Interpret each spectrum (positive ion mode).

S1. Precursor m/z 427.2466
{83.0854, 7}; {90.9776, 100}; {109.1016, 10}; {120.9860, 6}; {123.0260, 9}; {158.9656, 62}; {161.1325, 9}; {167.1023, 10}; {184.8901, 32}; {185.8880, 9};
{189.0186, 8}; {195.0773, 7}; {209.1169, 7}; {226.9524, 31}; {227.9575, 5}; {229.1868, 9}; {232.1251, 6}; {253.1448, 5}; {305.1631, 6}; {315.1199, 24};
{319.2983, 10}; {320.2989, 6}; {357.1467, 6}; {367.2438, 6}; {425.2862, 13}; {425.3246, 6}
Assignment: Best ion formula, uncertain: C24H36NaO5+. A better scan would help confirm this. Retention 6.9 min.

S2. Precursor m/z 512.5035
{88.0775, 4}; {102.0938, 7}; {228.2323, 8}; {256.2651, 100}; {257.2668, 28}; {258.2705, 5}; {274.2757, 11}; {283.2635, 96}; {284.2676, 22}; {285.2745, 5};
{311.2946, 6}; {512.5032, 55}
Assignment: Ion formula C32H66NO3+; adduct and structure open. A better scan would help confirm this. Retention 6.7 min.

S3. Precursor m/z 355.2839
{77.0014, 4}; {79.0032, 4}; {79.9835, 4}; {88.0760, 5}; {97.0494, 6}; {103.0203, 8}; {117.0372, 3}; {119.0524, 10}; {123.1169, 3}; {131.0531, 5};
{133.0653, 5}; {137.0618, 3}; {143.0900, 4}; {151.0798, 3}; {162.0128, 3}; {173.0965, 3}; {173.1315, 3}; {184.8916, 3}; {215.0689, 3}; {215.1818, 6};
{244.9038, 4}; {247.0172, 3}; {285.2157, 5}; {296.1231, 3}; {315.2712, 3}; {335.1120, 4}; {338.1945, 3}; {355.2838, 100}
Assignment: Best ion formula, uncertain: C21H39O4+. A better scan would help confirm this. Retention 6.7 min.

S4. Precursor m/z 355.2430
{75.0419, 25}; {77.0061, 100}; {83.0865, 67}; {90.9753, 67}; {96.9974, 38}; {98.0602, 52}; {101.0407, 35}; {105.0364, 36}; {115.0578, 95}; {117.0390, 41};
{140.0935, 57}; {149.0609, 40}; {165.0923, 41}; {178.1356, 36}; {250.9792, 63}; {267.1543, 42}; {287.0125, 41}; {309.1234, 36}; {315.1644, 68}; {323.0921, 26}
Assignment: By mass alone: 98.0602 C5H8NO+, 83.0865 C6H11+. Formula: undetermined. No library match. Retention 6.8 min.

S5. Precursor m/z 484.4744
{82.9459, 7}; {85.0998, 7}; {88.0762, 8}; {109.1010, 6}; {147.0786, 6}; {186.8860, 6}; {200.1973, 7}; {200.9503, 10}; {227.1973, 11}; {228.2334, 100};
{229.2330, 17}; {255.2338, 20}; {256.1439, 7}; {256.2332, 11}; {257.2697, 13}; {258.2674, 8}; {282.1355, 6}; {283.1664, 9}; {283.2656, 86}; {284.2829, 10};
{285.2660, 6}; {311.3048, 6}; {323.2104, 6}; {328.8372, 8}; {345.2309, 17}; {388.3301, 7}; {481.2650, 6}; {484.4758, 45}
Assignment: Ion formula C30H62NO3+; adduct and structure open. A better scan would help confirm this. Retention 6.6 min.

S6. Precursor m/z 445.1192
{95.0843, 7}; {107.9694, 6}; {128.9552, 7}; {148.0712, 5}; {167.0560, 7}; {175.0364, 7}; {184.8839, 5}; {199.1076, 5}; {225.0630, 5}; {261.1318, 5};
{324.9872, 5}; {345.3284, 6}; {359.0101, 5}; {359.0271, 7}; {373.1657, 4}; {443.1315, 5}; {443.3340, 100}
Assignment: Best ion formula, uncertain: C23H20F3N2O2S+. This ion alone may not settle the call. Some main peaks are unassigned, so the spectrum may be mixed. Retention 6.8 min.

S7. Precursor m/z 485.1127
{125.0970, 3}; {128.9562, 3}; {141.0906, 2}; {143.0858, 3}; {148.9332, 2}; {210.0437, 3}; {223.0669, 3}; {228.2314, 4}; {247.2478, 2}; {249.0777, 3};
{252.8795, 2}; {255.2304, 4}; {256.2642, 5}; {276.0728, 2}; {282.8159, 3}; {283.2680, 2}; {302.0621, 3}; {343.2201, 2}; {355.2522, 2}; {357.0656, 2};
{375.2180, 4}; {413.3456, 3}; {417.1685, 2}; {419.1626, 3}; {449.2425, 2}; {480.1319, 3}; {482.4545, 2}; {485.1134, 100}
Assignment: Ion formula C23H21F3N2NaO3S+; adduct and structure open. This ion alone may not settle the call. Retention 6.8 min.

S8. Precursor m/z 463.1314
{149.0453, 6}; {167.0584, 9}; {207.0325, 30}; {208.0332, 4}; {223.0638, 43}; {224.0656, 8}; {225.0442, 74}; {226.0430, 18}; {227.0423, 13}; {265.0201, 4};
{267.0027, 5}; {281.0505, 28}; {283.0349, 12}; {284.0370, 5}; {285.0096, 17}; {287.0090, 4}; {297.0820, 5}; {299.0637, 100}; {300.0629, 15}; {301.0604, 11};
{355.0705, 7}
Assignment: Formula: undetermined. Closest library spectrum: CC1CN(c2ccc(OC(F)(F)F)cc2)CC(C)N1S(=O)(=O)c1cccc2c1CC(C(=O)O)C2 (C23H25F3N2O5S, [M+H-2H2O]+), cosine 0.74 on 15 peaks; too weak to name it. Retention 6.8 min.

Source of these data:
Mass spectrometer: maXis
This injection: run type: blank; method: polar C18 reverse phase, positive ESI, maXis Q-ToF
Study: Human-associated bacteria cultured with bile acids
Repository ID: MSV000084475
